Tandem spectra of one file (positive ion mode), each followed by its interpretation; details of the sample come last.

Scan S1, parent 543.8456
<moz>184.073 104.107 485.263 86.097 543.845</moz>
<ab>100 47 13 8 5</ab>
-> Fragments with one fitting formula: 104.107 C5H14NO+, 86.097 C5H12N+. Often a marker: 104.107 (choline); isomers are possible. The spectrum may be mixed. RT = 2.8 min Collision energy 25.

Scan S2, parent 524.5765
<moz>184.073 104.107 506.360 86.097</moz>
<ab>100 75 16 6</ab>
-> Fragments with one fitting formula: 104.107 C5H14NO+, 86.097 C5H12N+. Often a marker: 104.107 (choline); isomers are possible. The spectrum may be mixed. RT = 2.8 min Collision energy 25.

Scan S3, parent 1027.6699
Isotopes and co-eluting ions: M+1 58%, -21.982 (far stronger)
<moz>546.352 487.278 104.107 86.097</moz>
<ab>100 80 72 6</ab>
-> Fragments with one fitting formula: 104.107 C5H14NO+, 86.097 C5H12N+. Often a marker: 104.107 (choline); isomers are possible. RT = 2.8 min Collision energy 25.

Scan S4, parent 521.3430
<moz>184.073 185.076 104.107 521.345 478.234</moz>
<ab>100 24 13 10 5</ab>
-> Likely the lipid LPC 18:2 (C26H50NO7P, [M+H]+). The selected precursor is its M+1 isotope peak. (p = 0.71). RT = 2.8 min Collision energy 25.

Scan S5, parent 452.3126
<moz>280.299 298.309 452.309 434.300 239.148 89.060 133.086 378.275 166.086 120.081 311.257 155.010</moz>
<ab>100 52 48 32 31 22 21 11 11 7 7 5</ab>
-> Best ion formula, uncertain: C22H47NO6P+. The call may need more than this one scan. RT = 2.8 min Collision energy 25.

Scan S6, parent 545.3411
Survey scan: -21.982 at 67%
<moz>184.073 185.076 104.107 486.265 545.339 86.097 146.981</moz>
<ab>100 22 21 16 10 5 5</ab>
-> A weak lead: LPC 20:4, C28H50NO7P, [M+H]+. The selected precursor is its M+1 isotope peak. (p = 0.69). RT = 2.8 min Collision energy 25.

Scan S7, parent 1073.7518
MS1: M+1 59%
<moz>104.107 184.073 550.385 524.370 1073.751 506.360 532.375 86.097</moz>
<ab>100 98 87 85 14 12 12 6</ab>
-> Fragments with one fitting formula: 104.107 C5H14NO+, 86.097 C5H12N+. Often a marker: 104.107 (choline); isomers are possible. RT = 2.8 min Collision energy 25.

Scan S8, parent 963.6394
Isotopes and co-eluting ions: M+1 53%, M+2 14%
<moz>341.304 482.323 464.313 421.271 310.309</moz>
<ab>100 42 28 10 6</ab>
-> The ion is C46H97N2O14P2+. RT = 2.9 min Collision energy 25.

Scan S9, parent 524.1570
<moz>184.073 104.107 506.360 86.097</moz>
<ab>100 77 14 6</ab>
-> Fragments with one fitting formula: 104.107 C5H14NO+, 86.097 C5H12N+. Often a marker: 104.107 (choline); isomers are possible. Candidate ion formulas, none certain: C18H31NNaO15+ 0.38. The spectrum may be mixed. RT = 2.9 min Collision energy 25.

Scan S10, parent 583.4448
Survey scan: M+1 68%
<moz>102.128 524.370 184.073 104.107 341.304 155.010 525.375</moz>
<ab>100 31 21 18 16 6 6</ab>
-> Fragments with one fitting formula: 104.107 C5H14NO+, 102.128 C6H16N+. Often a marker: 104.107 (choline); isomers are possible. RT = 2.9 min Collision energy 25.

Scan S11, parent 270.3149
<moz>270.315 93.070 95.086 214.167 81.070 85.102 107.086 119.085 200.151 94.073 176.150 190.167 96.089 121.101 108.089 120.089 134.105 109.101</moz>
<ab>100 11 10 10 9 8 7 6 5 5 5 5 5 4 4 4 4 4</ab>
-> Best ion formula, uncertain: C18H40N+. The spectrum may be mixed. RT = 2.9 min Collision energy 25.

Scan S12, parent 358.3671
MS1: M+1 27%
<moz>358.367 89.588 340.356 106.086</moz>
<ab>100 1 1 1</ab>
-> The ion is C22H48NO2+. A better scan would help confirm this. RT = 2.9 min Collision energy 25.

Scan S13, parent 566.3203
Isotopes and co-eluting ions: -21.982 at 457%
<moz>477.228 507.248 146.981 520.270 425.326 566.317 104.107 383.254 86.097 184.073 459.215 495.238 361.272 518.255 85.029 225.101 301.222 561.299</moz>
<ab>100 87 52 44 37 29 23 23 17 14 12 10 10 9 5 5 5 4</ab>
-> Precursor loses C3H9N to 507.248. C28H50NNaO7P+; most likely C28H50NO7P as [M+Na]+. No structure assigned. Likely class: Glycerophospholipids. (p = 0.93). RT = 2.9 min Collision energy 25.

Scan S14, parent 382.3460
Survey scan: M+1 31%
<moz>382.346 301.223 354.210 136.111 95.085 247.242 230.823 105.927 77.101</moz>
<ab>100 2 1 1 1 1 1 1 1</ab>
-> Best ion formula, uncertain: C27H44N+. A better scan would help confirm this. RT = 3.0 min Collision energy 25.

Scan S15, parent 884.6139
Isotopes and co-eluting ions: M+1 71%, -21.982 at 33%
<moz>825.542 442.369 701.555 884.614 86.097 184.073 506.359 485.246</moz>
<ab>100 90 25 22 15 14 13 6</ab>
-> Precursor loses C3H9N to 825.542. Fragments with one fitting formula: 86.097 C5H12N+. RT = 3.0 min Collision energy 25.

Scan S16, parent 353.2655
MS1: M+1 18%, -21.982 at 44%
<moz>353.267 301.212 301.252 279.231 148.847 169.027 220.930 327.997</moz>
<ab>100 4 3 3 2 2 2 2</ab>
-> Best ion formula, uncertain: C19H38NaO4+. RT = 3.1 min Collision energy 25.

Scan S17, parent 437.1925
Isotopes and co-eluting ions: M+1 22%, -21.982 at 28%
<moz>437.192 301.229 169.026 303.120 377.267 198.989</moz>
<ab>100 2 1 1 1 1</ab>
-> Best ion formula, uncertain: C24H30NaO6+. A better scan would help confirm this. RT = 3.1 min Collision energy 25.

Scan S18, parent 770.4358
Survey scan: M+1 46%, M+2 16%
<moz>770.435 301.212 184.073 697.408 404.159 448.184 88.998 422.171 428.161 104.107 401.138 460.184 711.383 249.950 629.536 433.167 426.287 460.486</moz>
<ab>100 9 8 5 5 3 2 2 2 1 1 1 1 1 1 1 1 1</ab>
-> Fragments with one fitting formula: 104.107 C5H14NO+. RT = 3.1 min Collision energy 25.

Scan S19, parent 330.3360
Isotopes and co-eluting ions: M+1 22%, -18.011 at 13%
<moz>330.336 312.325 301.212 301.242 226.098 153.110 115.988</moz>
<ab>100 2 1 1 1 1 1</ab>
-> Best ion formula, uncertain: C20H44NO2+. RT = 3.1 min Collision energy 25.

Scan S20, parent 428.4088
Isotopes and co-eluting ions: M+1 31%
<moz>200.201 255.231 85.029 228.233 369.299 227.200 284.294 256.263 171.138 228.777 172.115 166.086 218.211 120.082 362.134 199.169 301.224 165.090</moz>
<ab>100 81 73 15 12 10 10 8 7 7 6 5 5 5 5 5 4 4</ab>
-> Fragments with one fitting formula: 120.082 C8H10N+, 85.029 C4H5O2+. Candidate ion formulas, none certain: C26H54NO3+ 0.90. If right, neutral C26H53NO3, [M+H]+. RT = 3.1 min Collision energy 25.

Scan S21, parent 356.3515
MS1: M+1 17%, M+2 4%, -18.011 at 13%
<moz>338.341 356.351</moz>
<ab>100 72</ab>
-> The ion is C22H46NO2+. A better scan would help confirm this. RT = 3.1 min Collision energy 25.

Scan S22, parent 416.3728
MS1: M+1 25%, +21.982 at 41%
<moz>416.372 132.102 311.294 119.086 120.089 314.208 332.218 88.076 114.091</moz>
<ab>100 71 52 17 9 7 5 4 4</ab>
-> Tentatively CCCCCCCCCCCCCCCCCC(=O)OCCN(CCO)CCO or a related isomer (C24H49NO4, [M+H]+). Likely class: Fatty Acyls. A better scan would help confirm this. (p = 0.62). RT = 3.2 min Collision energy 25.
Structure candidates for C24H49NO4 [M+H]+, most likely first: 0.62 CCCCCCCCCCCCCCCCCC(=O)OCCN(CCO)CCO; 0.38 something else

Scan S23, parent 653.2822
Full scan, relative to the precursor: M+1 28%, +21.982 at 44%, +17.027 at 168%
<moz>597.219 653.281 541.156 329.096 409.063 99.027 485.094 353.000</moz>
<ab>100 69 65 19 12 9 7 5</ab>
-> Candidate ion formulas, none certain: C23H50N4O13PS+ 0.21. RT = 3.2 min Collision energy 25.

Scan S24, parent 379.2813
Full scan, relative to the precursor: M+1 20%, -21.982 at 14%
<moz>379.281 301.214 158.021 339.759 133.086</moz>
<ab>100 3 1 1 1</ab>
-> Best ion formula, uncertain: C21H40NaO4+. (p = 0.86). RT = 3.2 min Collision energy 25.

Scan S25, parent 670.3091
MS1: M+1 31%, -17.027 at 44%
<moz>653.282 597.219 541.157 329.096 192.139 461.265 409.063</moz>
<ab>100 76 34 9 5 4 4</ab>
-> Candidate ion formulas, none certain: C40H46FNO5P+ 0.09. RT = 3.3 min Collision energy 25.

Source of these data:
Organism or sample type: Mus musculus
MS platform: Thermo Q Exactive Plus Orbitrap
Method: positive mode, reversed phase C18
Material: liver
Genotype: wild type
Treatment: 24 h fasting then N-acetylcysteine
Time: 3 h NAC
Run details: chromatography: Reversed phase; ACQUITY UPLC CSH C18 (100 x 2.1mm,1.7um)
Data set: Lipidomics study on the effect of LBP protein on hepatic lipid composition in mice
